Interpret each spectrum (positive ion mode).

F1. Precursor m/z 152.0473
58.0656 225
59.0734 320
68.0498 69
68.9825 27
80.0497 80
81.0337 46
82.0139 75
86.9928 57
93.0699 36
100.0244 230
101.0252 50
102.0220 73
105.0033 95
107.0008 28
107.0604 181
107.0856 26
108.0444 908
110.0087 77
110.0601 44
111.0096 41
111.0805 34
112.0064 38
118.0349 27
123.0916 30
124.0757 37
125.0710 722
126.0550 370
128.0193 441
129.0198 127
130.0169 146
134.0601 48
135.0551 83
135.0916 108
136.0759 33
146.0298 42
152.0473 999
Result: Best ion formula, uncertain: C6H11KNO+. Another ion of the same compound would help confirm this. Much of the strong signal is not assigned to this ion. RT 153 s.

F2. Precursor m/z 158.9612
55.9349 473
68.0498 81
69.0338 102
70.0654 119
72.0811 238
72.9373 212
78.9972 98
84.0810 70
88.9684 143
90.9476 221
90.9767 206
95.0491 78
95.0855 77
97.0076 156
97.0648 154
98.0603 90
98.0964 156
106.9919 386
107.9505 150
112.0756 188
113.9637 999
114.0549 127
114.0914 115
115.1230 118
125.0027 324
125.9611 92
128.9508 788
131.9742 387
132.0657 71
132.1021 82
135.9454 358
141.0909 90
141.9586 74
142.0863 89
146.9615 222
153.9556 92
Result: Reads as inorganic or metal-containing ion. RT 153 s.

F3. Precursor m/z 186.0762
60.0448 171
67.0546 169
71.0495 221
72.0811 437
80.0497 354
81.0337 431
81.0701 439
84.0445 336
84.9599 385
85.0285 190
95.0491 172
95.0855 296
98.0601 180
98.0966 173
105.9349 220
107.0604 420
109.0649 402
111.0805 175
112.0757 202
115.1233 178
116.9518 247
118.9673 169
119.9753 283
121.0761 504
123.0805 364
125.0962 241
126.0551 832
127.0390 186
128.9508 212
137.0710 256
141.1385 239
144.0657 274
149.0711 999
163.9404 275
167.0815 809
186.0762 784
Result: Ion formula C8H12NO4+; adduct and structure open. This scan alone may not settle the call. RT 155 s.

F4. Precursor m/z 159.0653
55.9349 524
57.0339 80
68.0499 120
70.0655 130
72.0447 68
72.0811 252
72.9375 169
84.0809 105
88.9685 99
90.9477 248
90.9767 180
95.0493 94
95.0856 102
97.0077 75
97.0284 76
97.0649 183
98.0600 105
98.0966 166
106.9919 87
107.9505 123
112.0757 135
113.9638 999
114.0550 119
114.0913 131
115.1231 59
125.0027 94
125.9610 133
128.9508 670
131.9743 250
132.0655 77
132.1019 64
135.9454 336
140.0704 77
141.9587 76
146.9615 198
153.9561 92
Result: Fragments with one fitting formula: 114.0550 C5H8NO2+, 98.0600 C5H8NO+, 97.0649 C6H9O+, 97.0284 C5H5O2+, 95.0493 C6H7O+, 68.0499 C4H6N+, 57.0339 C3H5O+. RT 156 s.

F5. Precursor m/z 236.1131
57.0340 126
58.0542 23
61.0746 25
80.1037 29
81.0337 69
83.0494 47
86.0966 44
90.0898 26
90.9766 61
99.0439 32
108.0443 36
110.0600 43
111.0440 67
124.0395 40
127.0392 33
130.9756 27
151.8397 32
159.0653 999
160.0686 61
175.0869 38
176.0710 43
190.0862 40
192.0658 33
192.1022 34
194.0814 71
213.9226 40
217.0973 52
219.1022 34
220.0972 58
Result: Fragment formulas: 159.0653 C7H11O4+, 57.0340 C3H5O+. [M+NH4]+ of C9H14O6, probably triacetin, CC(=O)OCC(COC(C)=O)OC(C)=O. RT 158 s.
Chance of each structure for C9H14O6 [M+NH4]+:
- 83% triacetin, CC(=O)OCC(COC(C)=O)OC(C)=O
- 17% not listed

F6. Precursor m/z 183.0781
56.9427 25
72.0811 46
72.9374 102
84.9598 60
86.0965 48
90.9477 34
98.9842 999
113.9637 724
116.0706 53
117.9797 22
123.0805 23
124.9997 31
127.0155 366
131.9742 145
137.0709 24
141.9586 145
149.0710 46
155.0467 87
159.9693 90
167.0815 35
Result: Fragment formulas: 127.0155 C2H8O4P+, 98.9842 H4O4P+. [M+H]+ of C6H15O4P, probably Triethyl phosphate, CCOP(=O)(OCC)OCC. RT 159 s.
Chance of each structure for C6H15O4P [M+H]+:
- 77% Triethyl phosphate, CCOP(=O)(OCC)OCC
- 23% not listed

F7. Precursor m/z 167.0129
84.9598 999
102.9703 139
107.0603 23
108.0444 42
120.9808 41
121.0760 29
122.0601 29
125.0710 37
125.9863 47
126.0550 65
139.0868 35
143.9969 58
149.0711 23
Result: Likely calcium adduct ion: CaC5H7N2O2+. RT 160 s.

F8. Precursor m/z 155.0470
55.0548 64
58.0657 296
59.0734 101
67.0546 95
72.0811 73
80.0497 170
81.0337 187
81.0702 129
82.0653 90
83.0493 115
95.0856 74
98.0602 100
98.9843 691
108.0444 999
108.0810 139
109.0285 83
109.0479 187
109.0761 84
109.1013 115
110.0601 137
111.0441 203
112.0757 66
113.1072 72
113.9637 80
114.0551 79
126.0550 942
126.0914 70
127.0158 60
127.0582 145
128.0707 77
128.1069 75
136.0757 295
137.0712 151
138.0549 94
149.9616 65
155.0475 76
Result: Best ion formula, uncertain: C4H12O4P+. May be an in-source fragment. Much of the strong signal is not assigned to this ion. RT 161 s.

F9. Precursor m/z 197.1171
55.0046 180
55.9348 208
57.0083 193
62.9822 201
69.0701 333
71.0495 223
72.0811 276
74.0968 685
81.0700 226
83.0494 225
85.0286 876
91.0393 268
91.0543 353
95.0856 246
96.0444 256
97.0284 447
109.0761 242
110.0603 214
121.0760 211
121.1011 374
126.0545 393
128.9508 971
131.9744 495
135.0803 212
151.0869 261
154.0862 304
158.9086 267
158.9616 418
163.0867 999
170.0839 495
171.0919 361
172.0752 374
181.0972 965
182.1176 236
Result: Best ion formula, uncertain: C11H17O3+. This scan alone may not settle the call. Much of the strong signal is not assigned to this ion. RT 163 s.

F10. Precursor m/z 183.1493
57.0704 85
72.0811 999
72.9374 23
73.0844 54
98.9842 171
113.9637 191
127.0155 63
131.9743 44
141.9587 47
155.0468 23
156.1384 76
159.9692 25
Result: Fragment formulas: 156.1384 C9H18NO+, 72.0811 C4H10N+, 57.0704 C4H9+. Likely formula C10H18N2O ([M+H]+, ion C10H19N2O+). RT 164 s.

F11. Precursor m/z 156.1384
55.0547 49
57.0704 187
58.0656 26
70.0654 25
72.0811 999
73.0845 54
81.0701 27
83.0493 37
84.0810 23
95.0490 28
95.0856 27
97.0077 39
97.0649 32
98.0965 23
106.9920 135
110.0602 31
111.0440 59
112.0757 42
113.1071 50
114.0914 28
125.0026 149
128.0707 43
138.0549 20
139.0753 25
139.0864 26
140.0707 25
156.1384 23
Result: Fragment formulas: 112.0757 C6H10NO+, 72.0811 C4H10N+, 57.0704 C4H9+, 55.0547 C4H7+. Likely formula C9H17NO ([M+H]+, ion C9H18NO+). RT 165 s.

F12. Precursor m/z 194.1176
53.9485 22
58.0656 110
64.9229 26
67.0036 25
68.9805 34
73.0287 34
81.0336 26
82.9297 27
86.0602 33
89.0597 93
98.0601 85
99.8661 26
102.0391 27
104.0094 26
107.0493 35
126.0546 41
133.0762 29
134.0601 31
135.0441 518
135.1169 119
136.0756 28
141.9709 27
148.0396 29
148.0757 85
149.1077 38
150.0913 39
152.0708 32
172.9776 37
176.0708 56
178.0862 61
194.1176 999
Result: Fragment formulas: 135.1169 C10H15+, 135.0441 C8H7O2+, 58.0656 C3H8N+. Likely formula C11H15NO2 ([M+H]+, ion C11H16NO2+). RT 165 s.

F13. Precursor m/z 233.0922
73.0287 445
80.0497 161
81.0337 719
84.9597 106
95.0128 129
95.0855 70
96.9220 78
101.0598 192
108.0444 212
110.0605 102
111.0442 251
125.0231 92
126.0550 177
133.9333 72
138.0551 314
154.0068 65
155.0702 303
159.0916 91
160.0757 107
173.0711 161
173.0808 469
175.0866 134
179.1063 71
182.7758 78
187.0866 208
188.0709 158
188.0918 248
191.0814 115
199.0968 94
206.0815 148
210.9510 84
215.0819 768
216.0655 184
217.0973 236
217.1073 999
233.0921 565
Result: Fragments: 215.0819 C12H11N2O2+, 155.0702 C8H11O3+, 138.0551 C7H8NO2+, 111.0442 C6H7O2+, 81.0337 C5H5O+, 73.0287 C3H5O2+. Ion formula C12H13N2O3+; adduct and structure open. RT 166 s.

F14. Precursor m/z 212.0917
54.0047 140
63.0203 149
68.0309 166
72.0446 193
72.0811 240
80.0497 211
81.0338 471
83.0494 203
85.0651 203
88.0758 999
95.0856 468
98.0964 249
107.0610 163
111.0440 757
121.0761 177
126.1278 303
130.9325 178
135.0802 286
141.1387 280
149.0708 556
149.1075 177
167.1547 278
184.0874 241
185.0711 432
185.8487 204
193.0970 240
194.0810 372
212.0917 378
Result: Precursor loses H2O to 194.0810, C5H7NO3 to 83.0494, C5H8O4 to 80.0497. Fragments with one fitting formula: 135.0802 C9H11O+, 111.0440 C6H7O2+, 98.0964 C6H12N+, 95.0856 C7H11+, 88.0758 C4H10NO+, 81.0338 C5H5O+, 80.0497 C5H6N+, 72.0811 C4H10N+. RT 167 s.

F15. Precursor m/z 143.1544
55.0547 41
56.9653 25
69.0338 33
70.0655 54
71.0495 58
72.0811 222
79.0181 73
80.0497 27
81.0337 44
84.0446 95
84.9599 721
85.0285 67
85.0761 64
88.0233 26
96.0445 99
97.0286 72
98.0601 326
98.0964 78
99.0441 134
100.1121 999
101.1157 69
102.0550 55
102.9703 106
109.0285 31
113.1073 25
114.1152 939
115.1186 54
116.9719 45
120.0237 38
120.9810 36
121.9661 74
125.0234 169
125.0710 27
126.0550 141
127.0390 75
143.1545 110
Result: Likely formula C8H18N2 ([M+H]+, ion C8H19N2+). RT 169 s.

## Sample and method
Species: Homo sapiens
Mass spectrometer: Q Exactive
Material: human milk
